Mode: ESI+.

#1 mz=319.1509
- 55.054[30.15] [C4H7+]
- 57.034[66.31] [C3H5O+]
- 84.081[16.70] [C5H10N+]
- 85.028[49.98] [C4H5O2+]
- 85.065[20.51] [C5H9O+]
- 97.101[70.36] [C7H13+]
- 113.023[17.74] [C5H5O3+]
- 125.096[99.02] [C8H13O+ (loss of C6H6N6O2)]
- 143.106[76.81] [C8H15O2+ (loss of C6H4N6O)]
- 231.076[33.33] [C12H11N2O3+ (loss of C2H8N4)]
- 259.119[26.98] [C13H15N4O2+ (loss of CH4N2O)]
- 277.129[86.47] [C13H17N4O3+ (loss of CH2N2)]
- 302.124[48.49] [C14H16N5O3+ (loss of NH3)]
- 319.152[100.00] [precursor]
What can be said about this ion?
Ion formula probably C14H19N6O3+. This scan alone may not settle the call. Confidence 0.82. RT = 3.5 min

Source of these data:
Source: Mus musculus
Instrument: Q Exactive
Genotype: wild type
Material: feces
Extract: 70% methanol
Title: BAAT knockout mouse metabolome
